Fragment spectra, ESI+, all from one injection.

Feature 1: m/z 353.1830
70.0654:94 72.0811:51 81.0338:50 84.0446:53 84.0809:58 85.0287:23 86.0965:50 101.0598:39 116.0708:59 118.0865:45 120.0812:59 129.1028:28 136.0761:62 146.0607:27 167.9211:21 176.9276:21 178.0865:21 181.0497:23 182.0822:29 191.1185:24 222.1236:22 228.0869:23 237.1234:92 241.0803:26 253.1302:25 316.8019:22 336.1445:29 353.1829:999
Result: By mass alone: 136.0761 C8H10NO+, 129.1028 C6H13N2O+, 120.0812 C8H10N+, 118.0865 C5H12NO2+, 116.0708 C5H10NO2+, 101.0598 C5H9O2+, 86.0965 C5H12N+, 85.0287 C4H5O2+, 84.0809 C5H10N+, 84.0446 C4H6NO+, 81.0338 C5H5O+, 72.0811 C4H10N+, 70.0654 C4H8N+. Formula: undetermined. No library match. Retention 1.1 min.

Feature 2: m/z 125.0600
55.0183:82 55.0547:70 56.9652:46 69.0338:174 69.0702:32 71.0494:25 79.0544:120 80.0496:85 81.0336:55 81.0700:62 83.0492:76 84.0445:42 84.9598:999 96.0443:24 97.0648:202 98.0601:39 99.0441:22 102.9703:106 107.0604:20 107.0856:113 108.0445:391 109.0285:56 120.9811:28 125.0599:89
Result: The ion is C7H9O2+. Possibly formed in the source. Much of the strong signal is not assigned to this ion. Retention 1.2 min.

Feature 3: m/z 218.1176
72.0811:68[C4H10N+] 74.0603:42[C3H8NO+] 81.0336:32[C5H5O+] 81.0700:40[C6H9+] 86.0965:59[C5H12N+] 87.0441:253[C4H7O2+] 93.0699:34[C7H9+] 95.0491:39[C6H7O+] 109.1013:52[C8H13+] 123.0805:32[C8H11O+ (C5H5NO lost)] 125.0599:58[C7H9O2+ (C6H7N lost)] 137.0602:35[C8H9O2+ (C5H7N lost)] 137.0964:38[C9H13O+ (C4H3NO lost)] 144.0811:57[C10H10N+ (C3H6O2 lost)] 154.1227:166 154.9417:47 155.0704:49 155.1070:41 158.1174:32 165.0550:79 165.0911:42[C10H13O2+ (C3H3N lost)] 172.1333:189 172.9524:124 174.1279:38[C12H16N+ (CO2 lost)] 183.0657:36 183.1021:78 200.1284:73 218.1176:999[C13H16NO2+ (precursor)]
Result: Tentative composition C13H16NO2+. Retention 1.3 min.

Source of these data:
Organism or sample type: Homo sapiens
Mass spectrometer: Q Exactive
Study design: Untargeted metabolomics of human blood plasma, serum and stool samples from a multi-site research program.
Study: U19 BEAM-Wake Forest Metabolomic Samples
